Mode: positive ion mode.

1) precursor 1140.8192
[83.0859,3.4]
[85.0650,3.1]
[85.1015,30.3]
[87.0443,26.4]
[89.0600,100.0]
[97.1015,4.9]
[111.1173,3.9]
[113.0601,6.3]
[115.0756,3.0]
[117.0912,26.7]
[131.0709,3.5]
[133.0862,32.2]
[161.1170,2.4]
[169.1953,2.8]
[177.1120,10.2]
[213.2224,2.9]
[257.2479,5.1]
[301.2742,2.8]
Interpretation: [M+NH4]+ of C56H114O21; a weak lead is Polyethylene glycol cetyl ether, CCCCCCCCCCCCCCCCOCCOCCOCCOCCOCCOCCOCCOCCOCCOCCOCCOCCOCCOCCOCCOCCOCCOCCOCCOCCO or something close to it. Confidence 0.50. Observed at 423 s.
Candidates for C56H114O21 [M+NH4]+, with the chance of each: Polyethylene glycol cetyl ether, CCCCCCCCCCCCCCCCOCCOCCOCCOCCOCCOCCOCCOCCOCCOCCOCCOCCOCCOCCOCCOCCOCCOCCOCCOCCO: 0.24; none of these: 0.76
Annotated peaks: 257.2479 C16H33O2+; 177.1120 C8H17O4+; 133.0862 C6H13O3+; 117.0912 C6H13O2+; 113.0601 C6H9O2+; 97.1015 C7H13+; 89.0600 C4H9O2+; 87.0443 C4H7O2+; 85.1015 C6H13+

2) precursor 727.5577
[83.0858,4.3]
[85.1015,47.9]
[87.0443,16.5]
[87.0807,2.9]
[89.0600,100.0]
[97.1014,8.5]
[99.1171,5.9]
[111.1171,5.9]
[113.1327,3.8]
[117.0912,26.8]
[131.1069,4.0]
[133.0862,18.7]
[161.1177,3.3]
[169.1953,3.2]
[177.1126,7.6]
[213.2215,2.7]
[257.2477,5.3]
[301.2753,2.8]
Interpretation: C38H79O12+; most likely C38H78O12 as [M+H]+. No structure assigned. Class: Organooxygen compounds. Confidence 0.92. Observed at 443 s.
Candidates for C38H78O12 [M+H]+, with the chance of each: CCCCCCCCCCCCOCCOCCOCCOCCOCCOCCOCCOCCOCCOCCOCCOCCCC: 0.06; CCCCCCCCCCCCOCCOCCOCCOCC(C)OCC(C)OCC(C)OCC(C)OCCOCCOCCOCCO (in silico): 0.04; CCCCCCCCCCCCOCCOCC(C)OCC(C)OCC(C)OCC(C)OCCOCCOCCOCCOCCOCCO (in silico): 0.03; CCCCCCCCCCCCOCCOCCOCC(C)OCC(C)OCC(C)OCC(C)OCCOCCOCCOCCOCCO (in silico): 0.03; none of these: 0.84
Annotated peaks: 257.2477 C16H33O2+; 177.1126 C8H17O4+; 133.0862 C6H13O3+; 117.0912 C6H13O2+; 111.1171 C8H15+; 99.1171 C7H15+; 97.1014 C7H13+; 89.0600 C4H9O2+; 87.0443 C4H7O2+; 85.1015 C6H13+; 83.0858 C6H11+

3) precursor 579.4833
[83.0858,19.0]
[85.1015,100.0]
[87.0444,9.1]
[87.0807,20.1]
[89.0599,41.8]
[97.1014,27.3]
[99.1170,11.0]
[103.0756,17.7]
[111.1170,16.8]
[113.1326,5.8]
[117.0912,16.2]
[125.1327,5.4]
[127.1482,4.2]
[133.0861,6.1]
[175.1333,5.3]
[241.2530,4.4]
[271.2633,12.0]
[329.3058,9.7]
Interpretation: [M+H]+ of C32H66O8; a weak lead is CCCCCCCCCCCCCCOCC(C)OCC(C)OCC(C)OCC(C)OCCOCCOCCO or something close to it. Class: Organooxygen compounds. Confidence 0.51. Observed at 493 s.
Candidates for C32H66O8 [M+H]+, with the chance of each: CCCCCCCCCCCCCCOCC(C)OCC(C)OCC(C)OCC(C)OCCOCCOCCO: 0.38; CCCCCCCCCCCCCOCC(C)OCC(C)OCC(C)OCC(C)OCC(C)OCCOCCO: 0.08; none of these: 0.54
Annotated peaks: 329.3058 C20H41O3+; 271.2633 C17H35O2+; 241.2530 C16H33O+; 175.1333 C9H19O3+; 127.1482 C9H19+; 125.1327 C9H17+; 117.0912 C6H13O2+; 113.1326 C8H17+; 111.1170 C8H15+; 103.0756 C5H11O2+; 99.1170 C7H15+; 97.1014 C7H13+; 87.0807 C5H11O+; 87.0444 C4H7O2+; 85.1015 C6H13+; 83.0858 C6H11+

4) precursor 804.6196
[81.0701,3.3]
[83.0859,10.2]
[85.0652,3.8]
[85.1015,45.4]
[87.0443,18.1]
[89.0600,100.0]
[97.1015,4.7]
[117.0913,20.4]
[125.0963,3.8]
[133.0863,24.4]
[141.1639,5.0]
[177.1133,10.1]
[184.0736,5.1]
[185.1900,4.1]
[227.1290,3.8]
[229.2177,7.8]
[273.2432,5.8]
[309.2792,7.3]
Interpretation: Small ions: 133.0863 C6H13O3+, 117.0913 C6H13O2+, 89.0600 C4H9O2+, 87.0443 C4H7O2+, 85.1015 C6H13+, 83.0859 C6H11+. Possible markers: 133.0863 (polyethylene glycol unit), 89.0600 (polyethylene glycol unit). Observed at 402 s.

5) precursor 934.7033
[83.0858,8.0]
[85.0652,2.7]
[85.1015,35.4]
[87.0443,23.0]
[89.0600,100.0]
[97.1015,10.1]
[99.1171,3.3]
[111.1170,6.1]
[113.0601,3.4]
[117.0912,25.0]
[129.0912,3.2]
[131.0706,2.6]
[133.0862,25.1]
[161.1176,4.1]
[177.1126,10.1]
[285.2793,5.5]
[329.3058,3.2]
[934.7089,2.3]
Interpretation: C47H100NO16+; most likely C47H96O16 as [M+NH4]+. No structure assigned. Confidence 0.81. Observed at 456 s.
Annotated peaks: 934.7089 precursor; 285.2793 C18H37O2+; 177.1126 C8H17O4+; 161.1176 C8H17O3+; 133.0862 C6H13O3+; 117.0912 C6H13O2+; 111.1170 C8H15+; 97.1015 C7H13+; 89.0600 C4H9O2+; 87.0443 C4H7O2+; 85.1015 C6H13+; 83.0858 C6H11+

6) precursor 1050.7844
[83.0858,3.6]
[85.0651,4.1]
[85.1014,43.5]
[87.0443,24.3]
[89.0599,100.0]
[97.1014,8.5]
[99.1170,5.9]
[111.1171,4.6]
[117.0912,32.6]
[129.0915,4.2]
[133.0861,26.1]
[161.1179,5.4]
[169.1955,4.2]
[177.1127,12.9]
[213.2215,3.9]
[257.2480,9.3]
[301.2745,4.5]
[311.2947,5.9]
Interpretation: Small ions: 161.1179 C8H17O3+, 133.0861 C6H13O3+, 117.0912 C6H13O2+, 99.1170 C7H15+, 97.1014 C7H13+, 89.0599 C4H9O2+, 87.0443 C4H7O2+, 85.1014 C6H13+. Possible markers: 133.0861 (polyethylene glycol unit), 89.0599 (polyethylene glycol unit). Observed at 471 s.

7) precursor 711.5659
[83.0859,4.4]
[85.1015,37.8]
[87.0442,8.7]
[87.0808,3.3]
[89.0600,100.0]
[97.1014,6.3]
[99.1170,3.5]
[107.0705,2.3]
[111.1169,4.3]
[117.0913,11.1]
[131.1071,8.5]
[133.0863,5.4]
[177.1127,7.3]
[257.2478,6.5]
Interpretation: C38H79O11+; most likely C38H78O11 as [M+H]+. No structure assigned. Class: Organooxygen compounds. Confidence 0.89. Observed at 480 s.
Candidates for C38H78O11 [M+H]+, with the chance of each: CCCCCCCCCCCCOCCOCCOCCOCCOCCOCCOCCOCCOCCOCCOCCCCCC: 0.15; CCCCCCCCCCCCOCC(C)OCC(C)OCC(C)OCC(C)OCC(C)OCC(C)OCCOCCOCCOCCO: 0.15; CCCCCCCCCCCCCCCCCCOCCOCCOCCOCCOCCOCCOCCOCCOCCOCCO: 0.10; none of these: 0.60
Annotated peaks: 257.2478 C16H33O2+; 131.1071 C7H15O2+; 117.0913 C6H13O2+; 111.1169 C8H15+; 97.1014 C7H13+; 87.0442 C4H7O2+; 85.1015 C6H13+; 83.0859 C6H11+

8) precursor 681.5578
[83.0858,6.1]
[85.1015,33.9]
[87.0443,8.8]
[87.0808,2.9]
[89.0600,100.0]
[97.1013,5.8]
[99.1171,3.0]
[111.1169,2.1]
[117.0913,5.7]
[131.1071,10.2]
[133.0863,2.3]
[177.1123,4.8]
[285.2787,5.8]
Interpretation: Small ions: 131.1071 C7H15O2+, 117.0913 C6H13O2+, 97.1013 C7H13+, 89.0600 C4H9O2+, 87.0443 C4H7O2+, 85.1015 C6H13+, 83.0858 C6H11+. Possible markers: 89.0600 (polyethylene glycol unit). Tentative formulas, best first: C41H78O5P+ (100% of fragment height). Observed at 499 s.

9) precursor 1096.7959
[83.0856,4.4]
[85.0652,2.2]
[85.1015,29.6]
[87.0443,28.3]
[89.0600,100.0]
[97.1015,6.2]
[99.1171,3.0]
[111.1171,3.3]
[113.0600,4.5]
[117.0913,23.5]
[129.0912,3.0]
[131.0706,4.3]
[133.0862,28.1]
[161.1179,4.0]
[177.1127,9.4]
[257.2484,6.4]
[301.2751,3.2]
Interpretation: [M+NH4]+ of C54H110O20; a weak lead is CCCCCCCCCCCCCCCCOCCOCCOCCOCCOCCOCCOCCOCCOCCOCCOCCOCCOCCOCCOCCOCCOCCOCCOCCO or something close to it. Confidence 0.51. Observed at 426 s.
Candidates for C54H110O20 [M+NH4]+, with the chance of each: CCCCCCCCCCCCCCCCOCCOCCOCCOCCOCCOCCOCCOCCOCCOCCOCCOCCOCCOCCOCCOCCOCCOCCOCCO: 0.36; none of these: 0.64
Annotated peaks: 257.2484 C16H33O2+; 177.1127 C8H17O4+; 133.0862 C6H13O3+; 131.0706 C6H11O3+; 117.0913 C6H13O2+; 113.0600 C6H9O2+; 97.1015 C7H13+; 89.0600 C4H9O2+; 87.0443 C4H7O2+; 85.1015 C6H13+; 83.0856 C6H11+

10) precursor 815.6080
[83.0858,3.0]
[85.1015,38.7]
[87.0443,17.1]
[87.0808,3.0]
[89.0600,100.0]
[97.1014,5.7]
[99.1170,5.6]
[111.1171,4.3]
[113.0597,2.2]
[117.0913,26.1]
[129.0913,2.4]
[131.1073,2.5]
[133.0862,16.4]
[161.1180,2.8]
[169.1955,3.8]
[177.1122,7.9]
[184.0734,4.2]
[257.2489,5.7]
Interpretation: Small ions: 133.0862 C6H13O3+, 117.0913 C6H13O2+, 99.1170 C7H15+, 97.1014 C7H13+, 89.0600 C4H9O2+, 87.0443 C4H7O2+, 85.1015 C6H13+. Possible markers: 133.0862 (polyethylene glycol unit), 89.0600 (polyethylene glycol unit). Observed at 441 s.

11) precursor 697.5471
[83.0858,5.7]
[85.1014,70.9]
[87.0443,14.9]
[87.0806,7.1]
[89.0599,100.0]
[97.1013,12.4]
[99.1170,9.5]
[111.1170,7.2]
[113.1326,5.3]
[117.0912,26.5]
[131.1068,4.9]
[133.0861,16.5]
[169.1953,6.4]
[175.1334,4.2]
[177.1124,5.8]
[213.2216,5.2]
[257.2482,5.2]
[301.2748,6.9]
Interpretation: [M+H]+ of C37H76O11; a weak lead is CCCCCCCCCCCCCCCCCOCCOCCOCCOCCOCCOCCOCCOCCOCCOCCO or something close to it. Class: Organooxygen compounds. Confidence 0.51. Observed at 463 s.
Annotated peaks: 301.2748 C18H37O3+; 257.2482 C16H33O2+; 213.2216 C14H29O+; 175.1334 C9H19O3+; 169.1953 C12H25+; 131.1068 C7H15O2+; 117.0912 C6H13O2+; 113.1326 C8H17+; 111.1170 C8H15+; 99.1170 C7H15+; 97.1013 C7H13+; 87.0806 C5H11O+; 87.0443 C4H7O2+; 85.1014 C6H13+; 83.0858 C6H11+

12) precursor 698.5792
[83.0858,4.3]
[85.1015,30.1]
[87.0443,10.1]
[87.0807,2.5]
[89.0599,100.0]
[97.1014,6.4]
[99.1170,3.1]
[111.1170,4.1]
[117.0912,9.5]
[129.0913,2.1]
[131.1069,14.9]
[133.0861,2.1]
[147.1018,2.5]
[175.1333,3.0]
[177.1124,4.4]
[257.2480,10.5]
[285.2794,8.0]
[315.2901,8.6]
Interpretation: C37H80NO10+; most likely C37H76O10 as [M+NH4]+. No structure assigned. Class: Organooxygen compounds. Confidence 0.82. Observed at 495 s.
Candidates for C37H76O10 [M+NH4]+, with the chance of each: CCCCCCCCCCCCCCOCC(C)OCC(C)OCC(C)OCC(C)OCC(C)OCCOCCOCCOCCO: 0.10; none of these: 0.90
Annotated peaks: 315.2901 C19H39O3+; 285.2794 C18H37O2+; 257.2480 C16H33O2+; 131.1069 C7H15O2+; 117.0912 C6H13O2+; 111.1170 C8H15+; 97.1014 C7H13+; 87.0443 C4H7O2+; 85.1015 C6H13+; 83.0858 C6H11+

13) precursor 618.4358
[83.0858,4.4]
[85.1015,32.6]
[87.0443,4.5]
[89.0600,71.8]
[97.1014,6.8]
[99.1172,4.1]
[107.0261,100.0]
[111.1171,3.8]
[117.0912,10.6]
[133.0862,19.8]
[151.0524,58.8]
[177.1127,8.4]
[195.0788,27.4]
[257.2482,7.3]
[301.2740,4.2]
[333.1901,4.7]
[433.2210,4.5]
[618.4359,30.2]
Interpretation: Small ions: 133.0862 C6H13O3+, 117.0912 C6H13O2+, 97.1014 C7H13+, 89.0600 C4H9O2+, 85.1015 C6H13+. Possible markers: 133.0862 (polyethylene glycol unit), 89.0600 (polyethylene glycol unit). Observed at 444 s.

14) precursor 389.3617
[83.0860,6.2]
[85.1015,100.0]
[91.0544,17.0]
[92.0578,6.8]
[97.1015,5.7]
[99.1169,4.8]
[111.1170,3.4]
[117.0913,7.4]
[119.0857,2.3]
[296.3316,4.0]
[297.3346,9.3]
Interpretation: C23H49O4+; most likely C23H48O4 as [M+H]+. No structure assigned. Confidence 0.89. Observed at 496 s.
Candidates for C23H48O4 [M+H]+, with the chance of each: CCCCCCCCCCCCCCOCC(C)OCC(C)OCC(C)O: 0.06; 2-[2-(2-heptadecoxyethoxy)ethoxy]ethanol, CCCCCCCCCCCCCCCCCOCCOCCOCCO: 0.04; none of these: 0.90
Annotated peaks: 117.0913 C6H13O2+; 99.1169 C7H15+; 97.1015 C7H13+; 91.0544 C7H7+; 85.1015 C6H13+; 83.0860 C6H11+

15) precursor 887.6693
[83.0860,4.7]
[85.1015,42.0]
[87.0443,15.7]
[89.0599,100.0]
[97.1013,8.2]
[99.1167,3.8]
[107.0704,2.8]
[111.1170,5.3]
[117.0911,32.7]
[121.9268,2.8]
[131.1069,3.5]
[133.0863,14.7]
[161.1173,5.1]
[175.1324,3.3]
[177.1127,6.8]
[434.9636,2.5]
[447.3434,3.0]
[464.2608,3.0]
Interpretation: Best ion formula, uncertain: C46H95O15+. This ion alone may not settle the call. Confidence 0.79. Observed at 465 s.
Annotated peaks: 177.1127 C8H17O4+; 161.1173 C8H17O3+; 133.0863 C6H13O3+; 117.0911 C6H13O2+; 111.1170 C8H15+; 97.1013 C7H13+; 89.0599 C4H9O2+; 87.0443 C4H7O2+; 85.1015 C6H13+; 83.0860 C6H11+

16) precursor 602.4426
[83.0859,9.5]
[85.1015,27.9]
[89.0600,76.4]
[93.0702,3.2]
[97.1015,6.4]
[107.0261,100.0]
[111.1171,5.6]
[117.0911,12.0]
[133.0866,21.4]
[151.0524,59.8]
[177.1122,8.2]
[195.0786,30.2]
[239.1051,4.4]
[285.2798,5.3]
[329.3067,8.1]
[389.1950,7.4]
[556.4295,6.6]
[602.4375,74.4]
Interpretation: Small ions: 133.0866 C6H13O3+, 117.0911 C6H13O2+, 111.1171 C8H15+, 97.1015 C7H13+, 89.0600 C4H9O2+, 85.1015 C6H13+, 83.0859 C6H11+. Possible markers: 133.0866 (polyethylene glycol unit), 89.0600 (polyethylene glycol unit). Observed at 480 s.

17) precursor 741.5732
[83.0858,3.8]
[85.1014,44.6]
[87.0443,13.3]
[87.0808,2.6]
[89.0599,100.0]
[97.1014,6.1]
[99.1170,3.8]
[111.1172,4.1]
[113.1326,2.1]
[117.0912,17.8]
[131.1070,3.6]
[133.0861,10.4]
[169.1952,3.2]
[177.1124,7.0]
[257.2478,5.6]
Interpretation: C39H81O12+; most likely C39H80O12 as [M+H]+. No structure assigned. Confidence 0.89. Observed at 461 s.
Candidates for C39H80O12 [M+H]+, with the chance of each: CCCCCCCCCCCCOCCOCCOCCOCCOCCOCCOCCOCCOCCOCCOCCOCC(C)CC: 0.15; CCCCCCCCCCCCOCCOCCOCCOCCOCCOCCOCCOCCOCCOCCOCCOCCCCC: 0.12; CCCCCCCCCCCCOCC(C)OCC(C)OCC(C)OCC(C)OCC(C)OCCOCCOCCOCCOCCOCCO: 0.05; none of these: 0.68
Annotated peaks: 257.2478 C16H33O2+; 177.1124 C8H17O4+; 133.0861 C6H13O3+; 117.0912 C6H13O2+; 111.1172 C8H15+; 97.1014 C7H13+; 89.0599 C4H9O2+; 87.0443 C4H7O2+; 85.1014 C6H13+

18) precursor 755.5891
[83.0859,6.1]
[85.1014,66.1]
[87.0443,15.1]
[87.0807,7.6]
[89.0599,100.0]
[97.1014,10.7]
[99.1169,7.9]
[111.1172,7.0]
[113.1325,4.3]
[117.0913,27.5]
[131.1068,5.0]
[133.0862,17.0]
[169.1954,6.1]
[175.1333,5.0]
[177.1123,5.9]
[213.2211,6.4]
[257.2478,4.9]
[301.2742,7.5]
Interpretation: C40H83O12+; most likely C40H82O12 as [M+H]+. No structure assigned. Confidence 0.89. Observed at 476 s.
Candidates for C40H82O12 [M+H]+, with the chance of each: CCCCCCCCCCCCOCCOCCOCCOCCOCCOCCOCCOCCOCCOCCOCCOCCCCCC: 0.30; CCCCCCCCCCCCOCC(C)OCC(C)OCC(C)OCC(C)OCC(C)OCC(C)OCCOCCOCCOCCOCCO: 0.08; CCCCCCCCCCCCCCCCCCOCCOCCOCCOCCOCCOCCOCCOCCOCCOCCOCCO: 0.03; none of these: 0.59
Annotated peaks: 301.2742 C18H37O3+; 257.2478 C16H33O2+; 213.2211 C14H29O+; 177.1123 C8H17O4+; 175.1333 C9H19O3+; 169.1954 C12H25+; 133.0862 C6H13O3+; 131.1068 C7H15O2+; 117.0913 C6H13O2+; 113.1325 C8H17+; 111.1172 C8H15+; 99.1169 C7H15+; 97.1014 C7H13+; 89.0599 C4H9O2+; 87.0807 C5H11O+; 87.0443 C4H7O2+; 85.1014 C6H13+; 83.0859 C6H11+

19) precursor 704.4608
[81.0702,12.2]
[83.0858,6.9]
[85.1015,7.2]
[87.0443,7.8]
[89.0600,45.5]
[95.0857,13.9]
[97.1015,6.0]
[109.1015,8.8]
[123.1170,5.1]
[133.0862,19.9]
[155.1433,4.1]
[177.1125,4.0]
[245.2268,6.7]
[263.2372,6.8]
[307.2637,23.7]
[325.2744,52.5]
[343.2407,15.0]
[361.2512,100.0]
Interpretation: Small ions: 133.0862 C6H13O3+, 123.1170 C9H15+, 109.1015 C8H13+, 97.1015 C7H13+, 95.0857 C7H11+, 89.0600 C4H9O2+, 87.0443 C4H7O2+, 85.1015 C6H13+, 83.0858 C6H11+, 81.0702 C6H9+. Possible markers: 133.0862 (polyethylene glycol unit), 89.0600 (polyethylene glycol unit). Observed at 391 s.

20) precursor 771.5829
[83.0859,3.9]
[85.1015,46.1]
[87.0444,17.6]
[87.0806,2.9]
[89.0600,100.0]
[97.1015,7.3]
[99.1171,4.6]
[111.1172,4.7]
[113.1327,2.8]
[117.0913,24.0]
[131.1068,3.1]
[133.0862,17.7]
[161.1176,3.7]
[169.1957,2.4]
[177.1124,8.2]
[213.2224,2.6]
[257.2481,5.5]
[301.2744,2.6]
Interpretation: Best ion formula, uncertain: C40H83O13+. Confidence 0.69. Observed at 442 s.
Annotated peaks: 257.2481 C16H33O2+; 177.1124 C8H17O4+; 133.0862 C6H13O3+; 117.0913 C6H13O2+; 111.1172 C8H15+; 99.1171 C7H15+; 97.1015 C7H13+; 89.0600 C4H9O2+; 87.0444 C4H7O2+; 85.1015 C6H13+

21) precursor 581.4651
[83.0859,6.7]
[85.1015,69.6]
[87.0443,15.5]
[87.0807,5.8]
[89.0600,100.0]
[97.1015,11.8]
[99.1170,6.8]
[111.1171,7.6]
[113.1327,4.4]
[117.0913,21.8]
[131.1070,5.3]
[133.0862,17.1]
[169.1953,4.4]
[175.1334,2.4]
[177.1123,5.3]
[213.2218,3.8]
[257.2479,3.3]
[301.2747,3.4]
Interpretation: Best ion formula, uncertain: C31H65O9+. Class: Organooxygen compounds. Confidence 0.77. Observed at 437 s.
Annotated peaks: 169.1953 C12H25+; 131.1070 C7H15O2+; 117.0913 C6H13O2+; 113.1327 C8H17+; 111.1171 C8H15+; 99.1170 C7H15+; 97.1015 C7H13+; 87.0807 C5H11O+; 87.0443 C4H7O2+; 85.1015 C6H13+; 83.0859 C6H11+

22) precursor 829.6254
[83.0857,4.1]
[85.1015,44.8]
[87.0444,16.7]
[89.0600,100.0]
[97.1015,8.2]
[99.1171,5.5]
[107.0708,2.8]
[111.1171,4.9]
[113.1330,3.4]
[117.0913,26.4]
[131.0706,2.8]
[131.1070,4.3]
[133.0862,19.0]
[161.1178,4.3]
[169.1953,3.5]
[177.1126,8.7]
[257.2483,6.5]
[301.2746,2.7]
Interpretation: Best ion formula, uncertain: C43H89O14+. This ion alone may not settle the call. Confidence 0.75. Observed at 454 s.
Annotated peaks: 257.2483 C16H33O2+; 177.1126 C8H17O4+; 161.1178 C8H17O3+; 133.0862 C6H13O3+; 131.1070 C7H15O2+; 117.0913 C6H13O2+; 111.1171 C8H15+; 99.1171 C7H15+; 97.1015 C7H13+; 89.0600 C4H9O2+; 87.0444 C4H7O2+; 85.1015 C6H13+; 83.0857 C6H11+

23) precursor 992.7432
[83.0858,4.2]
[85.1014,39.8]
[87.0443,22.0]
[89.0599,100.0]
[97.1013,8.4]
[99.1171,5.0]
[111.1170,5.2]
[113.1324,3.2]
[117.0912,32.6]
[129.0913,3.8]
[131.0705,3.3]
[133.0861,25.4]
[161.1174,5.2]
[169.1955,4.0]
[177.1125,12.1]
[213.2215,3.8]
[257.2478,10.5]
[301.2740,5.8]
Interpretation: [M+NH4]+ of C50H102O17; a weak lead is CCCCCCCCCCCCCCCCCCOCCOCCOCCOCCOCCOCCOCCOCCOCCOCCOCCOCCOCCOCCOCCOCCO or something close to it. Confidence 0.51. Observed at 459 s.
Candidates for C50H102O17 [M+NH4]+, with the chance of each: CCCCCCCCCCCCCCCCCCOCCOCCOCCOCCOCCOCCOCCOCCOCCOCCOCCOCCOCCOCCOCCOCCO: 0.51; CC(C)CCCCCCCCCCCCCCCOCCOCCOCCOCCOCCOCCOCCOCCOCCOCCOCCOCCOCCOCCOCCOCCO: 0.04; none of these: 0.45
Annotated peaks: 301.2740 C18H37O3+; 257.2478 C16H33O2+; 177.1125 C8H17O4+; 161.1174 C8H17O3+; 133.0861 C6H13O3+; 117.0912 C6H13O2+; 111.1170 C8H15+; 99.1171 C7H15+; 97.1013 C7H13+; 89.0599 C4H9O2+; 87.0443 C4H7O2+; 85.1014 C6H13+; 83.0858 C6H11+

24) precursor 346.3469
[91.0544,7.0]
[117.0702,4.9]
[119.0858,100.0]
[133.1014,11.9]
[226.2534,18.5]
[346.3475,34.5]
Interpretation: C24H44N+; most likely C24H44N as [M]+. No structure assigned. Confidence 0.78. Observed at 390 s.
Candidates for C24H44N [M]+, with the chance of each: CCCCCCCCCCCCC[N+](C)(C)Cc1ccc(CC)cc1 (in silico): 0.16; none of these: 0.84
Annotated peaks: 346.3475 precursor; 226.2534 C15H32N+; 133.1014 C10H13+; 119.0858 C9H11+; 117.0702 C9H9+; 91.0544 C7H7+

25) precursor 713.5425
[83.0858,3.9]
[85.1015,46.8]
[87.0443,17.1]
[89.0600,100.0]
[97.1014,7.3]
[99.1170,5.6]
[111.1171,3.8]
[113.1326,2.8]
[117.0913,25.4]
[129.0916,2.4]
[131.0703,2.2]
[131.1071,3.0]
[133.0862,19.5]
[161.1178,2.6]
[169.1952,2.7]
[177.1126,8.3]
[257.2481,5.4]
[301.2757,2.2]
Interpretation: [M+H]+ of C37H76O12; a weak lead is CCCCCCCCCCCCCCCOCCOCCOCCOCCOCCOCCOCCOCCOCCOCCOCCO or something close to it. Class: Organooxygen compounds. Confidence 0.52. Observed at 431 s.
Annotated peaks: 257.2481 C16H33O2+; 177.1126 C8H17O4+; 133.0862 C6H13O3+; 117.0913 C6H13O2+; 99.1170 C7H15+; 97.1014 C7H13+; 89.0600 C4H9O2+; 87.0443 C4H7O2+; 85.1015 C6H13+

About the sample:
Source given for the study: Homo sapiens
Mass spectrometer: Q Exactive
Study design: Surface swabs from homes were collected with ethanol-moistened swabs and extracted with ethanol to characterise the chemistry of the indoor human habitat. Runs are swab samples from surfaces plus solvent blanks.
Setting: house
Extract: ethanol
Material: surface swab
Title: Homechem LCMS data
Accession: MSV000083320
